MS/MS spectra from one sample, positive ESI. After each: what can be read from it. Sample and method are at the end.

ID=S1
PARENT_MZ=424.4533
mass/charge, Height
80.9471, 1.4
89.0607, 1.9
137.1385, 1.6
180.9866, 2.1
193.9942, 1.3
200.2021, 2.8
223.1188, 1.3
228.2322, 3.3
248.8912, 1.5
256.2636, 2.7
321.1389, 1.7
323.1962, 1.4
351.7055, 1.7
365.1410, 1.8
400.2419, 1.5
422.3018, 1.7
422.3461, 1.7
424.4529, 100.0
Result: Tentative composition C28H58NO+. This scan alone may not settle the call. RT = 9.9 min

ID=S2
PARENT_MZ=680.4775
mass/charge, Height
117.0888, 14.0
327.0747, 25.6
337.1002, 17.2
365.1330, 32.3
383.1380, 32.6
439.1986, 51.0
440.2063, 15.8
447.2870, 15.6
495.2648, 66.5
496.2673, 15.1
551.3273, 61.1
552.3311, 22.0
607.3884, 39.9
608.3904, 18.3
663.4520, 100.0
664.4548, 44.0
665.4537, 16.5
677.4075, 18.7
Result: [M+NH4]+ of C42H63O4P, probably Tris(2,4-di-tert-butylphenyl)phosphate, CC(C)(C)c1ccc(OP(=O)(Oc2ccc(C(C)(C)C)cc2C(C)(C)C)Oc2ccc(C(C)(C)C)cc2C(C)(C)C)c(C(C)(C)C)c1. RT = 10.3 min

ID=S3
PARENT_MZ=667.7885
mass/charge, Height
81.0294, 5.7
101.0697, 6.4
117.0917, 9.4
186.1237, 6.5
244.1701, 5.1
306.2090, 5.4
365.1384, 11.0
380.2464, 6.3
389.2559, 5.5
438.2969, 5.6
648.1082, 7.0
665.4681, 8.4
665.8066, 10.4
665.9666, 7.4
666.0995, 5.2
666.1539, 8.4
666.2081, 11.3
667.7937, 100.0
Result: Likely inorganic or metal-containing ion. This scan alone may not settle the call. RT = 9.9 min

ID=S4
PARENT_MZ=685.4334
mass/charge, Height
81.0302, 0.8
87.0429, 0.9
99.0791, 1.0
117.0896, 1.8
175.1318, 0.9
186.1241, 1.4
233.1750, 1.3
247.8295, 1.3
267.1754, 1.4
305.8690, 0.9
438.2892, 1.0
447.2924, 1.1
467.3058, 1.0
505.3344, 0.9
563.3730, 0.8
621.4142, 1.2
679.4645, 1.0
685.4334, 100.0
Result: Tentative composition C42H63NaO4P+. This ion alone may not settle the call. RT = 10.3 min

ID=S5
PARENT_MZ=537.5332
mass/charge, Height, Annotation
254.2492, 1.9, 
271.2787, 1.6, 
278.2654, 1.5, 
281.2947, 14.4, C18H37N2+
282.2058, 2.0, 
282.2317, 1.7, 
282.2790, 100.0, C18H36NO+
283.2810, 14.8, 
284.2957, 2.3, 
299.3073, 18.8, 
300.3118, 2.6, 
366.8596, 1.9, 
471.3573, 2.1, 
519.5281, 1.5, 
534.5862, 1.8, 
535.2916, 1.7, 
535.3694, 1.5, 
537.5344, 50.5, C34H69N2O2+ (precursor)
Result: [M+H]+ of C34H68N2O2; a weak lead is N-[2-(hexadecanoylamino)ethyl]hexadecanamide, CCCCCCCCCCCCCCCC(=O)NCCNC(=O)CCCCCCCCCCCCCCC or something close to it. This scan alone may not settle the call. RT = 10.4 min.
Ranked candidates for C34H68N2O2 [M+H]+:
- N-[2-(hexadecanoylamino)ethyl]hexadecanamide, CCCCCCCCCCCCCCCC(=O)NCCNC(=O)CCCCCCCCCCCCCCC: 0.70
- something else: 0.30

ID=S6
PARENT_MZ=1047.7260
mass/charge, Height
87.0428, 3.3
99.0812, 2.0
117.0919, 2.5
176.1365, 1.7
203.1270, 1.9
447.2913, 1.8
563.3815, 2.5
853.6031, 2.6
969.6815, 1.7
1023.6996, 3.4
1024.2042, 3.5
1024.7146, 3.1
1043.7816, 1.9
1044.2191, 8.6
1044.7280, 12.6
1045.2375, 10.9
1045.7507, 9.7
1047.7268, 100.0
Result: Mass differences fit C6H6 to 969.6815. Small ions: 99.0812 C6H11O+. RT = 10.5 min

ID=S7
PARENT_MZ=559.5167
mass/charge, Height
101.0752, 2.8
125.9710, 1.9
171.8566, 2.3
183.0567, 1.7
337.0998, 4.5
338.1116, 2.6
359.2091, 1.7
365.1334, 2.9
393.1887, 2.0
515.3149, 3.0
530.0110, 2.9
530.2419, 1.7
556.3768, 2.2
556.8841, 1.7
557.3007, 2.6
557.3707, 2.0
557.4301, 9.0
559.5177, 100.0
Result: Ion formula C34H68N2NaO2+; adduct and structure open. This ion alone may not settle the call. RT = 10.4 min

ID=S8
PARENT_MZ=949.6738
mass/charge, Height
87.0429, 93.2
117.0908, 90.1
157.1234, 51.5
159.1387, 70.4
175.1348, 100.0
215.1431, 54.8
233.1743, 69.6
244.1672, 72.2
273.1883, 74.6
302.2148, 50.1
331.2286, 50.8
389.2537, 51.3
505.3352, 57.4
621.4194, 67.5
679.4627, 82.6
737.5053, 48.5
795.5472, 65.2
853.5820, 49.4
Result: No annotation. RT = 9.9 min

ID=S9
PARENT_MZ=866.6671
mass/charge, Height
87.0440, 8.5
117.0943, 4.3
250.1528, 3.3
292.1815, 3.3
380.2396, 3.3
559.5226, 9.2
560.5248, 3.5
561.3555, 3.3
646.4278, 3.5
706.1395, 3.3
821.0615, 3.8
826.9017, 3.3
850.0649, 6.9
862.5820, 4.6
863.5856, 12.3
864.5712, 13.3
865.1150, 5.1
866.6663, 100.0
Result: Tentative composition C48H93NNaO10+. This ion alone may not settle the call. RT = 10.6 min

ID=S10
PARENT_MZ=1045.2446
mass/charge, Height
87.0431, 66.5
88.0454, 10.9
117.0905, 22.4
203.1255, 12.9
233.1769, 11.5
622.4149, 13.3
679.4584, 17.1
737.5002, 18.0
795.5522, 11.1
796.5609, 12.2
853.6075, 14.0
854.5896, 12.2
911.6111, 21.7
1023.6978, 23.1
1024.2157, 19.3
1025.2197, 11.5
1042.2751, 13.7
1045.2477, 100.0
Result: Small ions: 87.0431 C4H7O2+. RT = 10.5 min

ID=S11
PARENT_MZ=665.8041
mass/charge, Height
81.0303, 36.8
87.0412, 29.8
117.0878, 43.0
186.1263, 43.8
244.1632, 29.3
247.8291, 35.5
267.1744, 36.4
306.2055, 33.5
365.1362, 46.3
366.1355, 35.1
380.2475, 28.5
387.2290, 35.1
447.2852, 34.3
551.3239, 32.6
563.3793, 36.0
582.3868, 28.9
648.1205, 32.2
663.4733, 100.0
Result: Likely inorganic or metal-containing ion. This scan alone may not settle the call. RT = 9.9 min

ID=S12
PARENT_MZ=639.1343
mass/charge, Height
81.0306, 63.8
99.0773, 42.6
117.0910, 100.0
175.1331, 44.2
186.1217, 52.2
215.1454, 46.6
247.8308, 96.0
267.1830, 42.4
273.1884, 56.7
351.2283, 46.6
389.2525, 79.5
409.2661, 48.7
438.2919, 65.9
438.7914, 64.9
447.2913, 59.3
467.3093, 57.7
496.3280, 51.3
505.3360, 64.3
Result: Small ions: 117.0910 C6H13O2+. RT = 9.8 min

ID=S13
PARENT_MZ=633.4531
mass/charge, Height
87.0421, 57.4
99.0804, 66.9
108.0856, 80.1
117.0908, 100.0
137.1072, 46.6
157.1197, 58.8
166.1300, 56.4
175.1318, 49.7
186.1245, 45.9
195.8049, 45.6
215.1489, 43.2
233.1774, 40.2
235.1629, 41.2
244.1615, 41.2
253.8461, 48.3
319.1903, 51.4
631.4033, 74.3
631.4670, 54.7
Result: Small ions: 137.1072 C8H13N2+, 99.0804 C6H11O+. RT = 9.8 min

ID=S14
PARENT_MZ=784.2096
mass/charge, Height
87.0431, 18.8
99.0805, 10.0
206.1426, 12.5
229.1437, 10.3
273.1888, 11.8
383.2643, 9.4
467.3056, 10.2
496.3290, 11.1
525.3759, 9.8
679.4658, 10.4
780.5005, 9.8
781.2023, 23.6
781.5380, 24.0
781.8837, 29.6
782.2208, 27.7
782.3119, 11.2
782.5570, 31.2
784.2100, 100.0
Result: Small ions: 99.0805 C6H11O+, 87.0431 C4H7O2+. RT = 9.8 min

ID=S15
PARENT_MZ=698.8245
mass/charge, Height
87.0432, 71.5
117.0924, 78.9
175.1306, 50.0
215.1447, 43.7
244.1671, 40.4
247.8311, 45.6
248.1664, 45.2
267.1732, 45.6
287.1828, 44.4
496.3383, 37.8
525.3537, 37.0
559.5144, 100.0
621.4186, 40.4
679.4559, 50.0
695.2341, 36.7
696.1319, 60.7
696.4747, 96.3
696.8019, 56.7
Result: Small ions: 87.0432 C4H7O2+. RT = 10.5 min

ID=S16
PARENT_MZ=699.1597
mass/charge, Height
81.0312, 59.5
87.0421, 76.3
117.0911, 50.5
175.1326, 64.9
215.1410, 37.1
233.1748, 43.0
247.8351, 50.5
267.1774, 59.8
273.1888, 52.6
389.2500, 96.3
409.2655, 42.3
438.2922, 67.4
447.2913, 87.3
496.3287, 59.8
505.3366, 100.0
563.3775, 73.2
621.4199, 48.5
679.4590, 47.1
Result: Small ions: 117.0911 C6H13O2+. RT = 10.6 min

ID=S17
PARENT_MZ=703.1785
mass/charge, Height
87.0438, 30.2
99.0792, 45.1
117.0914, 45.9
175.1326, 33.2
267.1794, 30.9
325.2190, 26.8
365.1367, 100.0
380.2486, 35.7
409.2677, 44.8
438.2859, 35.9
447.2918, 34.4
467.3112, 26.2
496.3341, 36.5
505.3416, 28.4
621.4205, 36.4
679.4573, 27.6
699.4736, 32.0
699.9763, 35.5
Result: Small ions: 117.0914 C6H13O2+, 87.0438 C4H7O2+. RT = 10.5 min

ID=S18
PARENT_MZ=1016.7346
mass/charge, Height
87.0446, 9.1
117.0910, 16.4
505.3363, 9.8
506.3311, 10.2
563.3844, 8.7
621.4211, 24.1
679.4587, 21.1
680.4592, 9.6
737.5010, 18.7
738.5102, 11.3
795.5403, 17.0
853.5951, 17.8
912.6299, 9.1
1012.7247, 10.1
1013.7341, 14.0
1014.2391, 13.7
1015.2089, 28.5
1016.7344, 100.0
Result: Small ions: 117.0910 C6H13O2+, 87.0446 C4H7O2+. RT = 10.3 min

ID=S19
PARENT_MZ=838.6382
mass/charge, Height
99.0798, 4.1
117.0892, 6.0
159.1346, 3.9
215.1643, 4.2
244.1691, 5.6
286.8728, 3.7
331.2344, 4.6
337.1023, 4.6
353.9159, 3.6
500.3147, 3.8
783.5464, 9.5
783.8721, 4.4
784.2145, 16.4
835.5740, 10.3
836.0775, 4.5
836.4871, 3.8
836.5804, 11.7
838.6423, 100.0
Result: Tentative composition C46H89NNaO10+. This ion alone may not settle the call. RT = 9.9 min

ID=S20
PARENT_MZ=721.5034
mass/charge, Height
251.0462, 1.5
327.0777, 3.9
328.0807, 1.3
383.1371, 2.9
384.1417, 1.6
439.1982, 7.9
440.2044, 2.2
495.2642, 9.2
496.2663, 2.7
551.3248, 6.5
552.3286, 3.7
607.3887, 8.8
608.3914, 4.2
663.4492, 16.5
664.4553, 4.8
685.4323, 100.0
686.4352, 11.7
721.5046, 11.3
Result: Tentative composition C44H70N2O4P+. This ion alone may not settle the call. Some main peaks are unassigned, so the spectrum may be mixed. RT = 10.3 min

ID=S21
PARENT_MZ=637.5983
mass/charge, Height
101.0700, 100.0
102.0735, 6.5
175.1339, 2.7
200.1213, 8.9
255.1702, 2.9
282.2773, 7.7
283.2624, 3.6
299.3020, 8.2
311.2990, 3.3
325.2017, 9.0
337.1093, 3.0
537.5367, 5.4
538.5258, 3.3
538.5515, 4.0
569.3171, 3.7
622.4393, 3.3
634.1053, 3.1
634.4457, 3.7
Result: Likely inorganic or metal-containing ion. This scan alone may not settle the call. RT = 10.5 min

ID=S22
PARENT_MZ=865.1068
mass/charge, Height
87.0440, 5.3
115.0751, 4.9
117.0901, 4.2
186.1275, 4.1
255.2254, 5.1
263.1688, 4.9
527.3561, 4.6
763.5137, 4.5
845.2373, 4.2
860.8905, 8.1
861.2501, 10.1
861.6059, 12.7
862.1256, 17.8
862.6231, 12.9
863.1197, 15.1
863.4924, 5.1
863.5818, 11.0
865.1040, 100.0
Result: Small ions: 87.0440 C4H7O2+. RT = 9.9 min

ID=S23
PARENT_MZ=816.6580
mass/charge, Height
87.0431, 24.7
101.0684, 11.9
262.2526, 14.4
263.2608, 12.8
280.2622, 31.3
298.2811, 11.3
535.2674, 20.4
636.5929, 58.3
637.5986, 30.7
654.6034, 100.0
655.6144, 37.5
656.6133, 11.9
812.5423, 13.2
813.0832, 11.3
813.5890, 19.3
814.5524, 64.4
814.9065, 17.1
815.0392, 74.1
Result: Tentatively the lipid HexCer 40:1;O4 (C46H89NO10, [M+H]+). RT = 9.9 min

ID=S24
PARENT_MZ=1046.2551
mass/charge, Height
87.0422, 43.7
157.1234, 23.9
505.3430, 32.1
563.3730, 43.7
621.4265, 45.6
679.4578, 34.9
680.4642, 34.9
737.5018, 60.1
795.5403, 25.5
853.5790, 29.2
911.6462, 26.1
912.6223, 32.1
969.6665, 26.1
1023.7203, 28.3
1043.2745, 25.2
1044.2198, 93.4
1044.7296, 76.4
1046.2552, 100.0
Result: No confident match or formula. RT = 10.6 min

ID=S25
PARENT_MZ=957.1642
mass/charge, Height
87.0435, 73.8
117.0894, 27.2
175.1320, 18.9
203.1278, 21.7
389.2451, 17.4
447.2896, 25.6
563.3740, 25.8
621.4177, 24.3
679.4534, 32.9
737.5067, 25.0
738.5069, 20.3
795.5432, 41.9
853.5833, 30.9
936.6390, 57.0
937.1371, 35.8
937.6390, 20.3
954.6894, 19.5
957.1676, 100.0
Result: Small ions: 87.0435 C4H7O2+. RT = 9.9 min

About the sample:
Sample origin: Homo sapiens
MS platform: maXis
Sample metadata: material: feces
Study: Danone fermentation study
Tags: fecal, fermentation, fermented foods
